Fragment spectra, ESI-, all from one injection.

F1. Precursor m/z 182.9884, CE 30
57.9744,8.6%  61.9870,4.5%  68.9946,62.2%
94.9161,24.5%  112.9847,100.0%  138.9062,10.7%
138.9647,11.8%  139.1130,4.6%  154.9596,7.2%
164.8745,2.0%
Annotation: Reads as inorganic or metal-containing ion. This scan alone may not settle the call. Retention time: 5.2 min.

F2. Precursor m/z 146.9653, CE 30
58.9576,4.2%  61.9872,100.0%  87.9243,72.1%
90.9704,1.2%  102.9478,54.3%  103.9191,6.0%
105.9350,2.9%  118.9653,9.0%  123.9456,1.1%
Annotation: Reads as inorganic or metal-containing ion. The spectrum may be mixed. Retention time: 5.2 min.

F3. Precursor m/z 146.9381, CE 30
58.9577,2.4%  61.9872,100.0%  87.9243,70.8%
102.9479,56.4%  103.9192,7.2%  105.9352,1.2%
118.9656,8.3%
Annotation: Reads as inorganic or metal-containing ion. Retention time: 5.2 min.

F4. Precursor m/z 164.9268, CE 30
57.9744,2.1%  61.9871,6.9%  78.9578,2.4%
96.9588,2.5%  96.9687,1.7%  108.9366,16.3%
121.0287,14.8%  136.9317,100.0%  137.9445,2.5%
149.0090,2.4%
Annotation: Reads as inorganic or metal-containing ion. Retention time: 5.2 min.

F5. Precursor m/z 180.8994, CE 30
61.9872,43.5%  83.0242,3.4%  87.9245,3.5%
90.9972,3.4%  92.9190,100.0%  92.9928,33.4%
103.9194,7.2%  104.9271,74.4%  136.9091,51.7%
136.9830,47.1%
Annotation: Reads as inorganic or metal-containing ion. The spectrum may be mixed. Retention time: 5.2 min.

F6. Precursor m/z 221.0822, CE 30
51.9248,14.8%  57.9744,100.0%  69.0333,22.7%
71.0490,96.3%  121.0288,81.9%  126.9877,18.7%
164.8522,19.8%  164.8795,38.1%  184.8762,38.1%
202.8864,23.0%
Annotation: Ion C12H13O4-, likely [M-H]- of C12H14O4; structure open. Some main peaks are unassigned, so the spectrum may be mixed. Retention time: 5.2 min.

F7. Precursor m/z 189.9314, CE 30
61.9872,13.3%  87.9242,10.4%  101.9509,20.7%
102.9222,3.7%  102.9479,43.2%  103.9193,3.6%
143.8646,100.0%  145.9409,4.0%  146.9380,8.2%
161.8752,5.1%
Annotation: Reads as inorganic or metal-containing ion. The spectrum may be mixed. Retention time: 5.2 min.

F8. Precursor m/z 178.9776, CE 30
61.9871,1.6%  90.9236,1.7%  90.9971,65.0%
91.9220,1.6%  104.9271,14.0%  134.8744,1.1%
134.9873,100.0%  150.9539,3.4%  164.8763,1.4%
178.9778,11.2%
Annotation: Reads as inorganic or metal-containing ion. This scan alone may not settle the call. Retention time: 5.2 min.

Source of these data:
Sample origin: Homo sapiens
MS platform: Thermo Q Exactive Orbitrap
Preparation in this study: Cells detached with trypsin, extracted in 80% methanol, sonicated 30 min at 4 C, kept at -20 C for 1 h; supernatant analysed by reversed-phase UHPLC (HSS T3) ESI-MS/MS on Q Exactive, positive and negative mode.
Method: negative mode, reversed phase
Time: 24 h
Material: cultured cells
Strain: T24 bladder cancer cell line
Treatment: normoxia (control)
Dataset: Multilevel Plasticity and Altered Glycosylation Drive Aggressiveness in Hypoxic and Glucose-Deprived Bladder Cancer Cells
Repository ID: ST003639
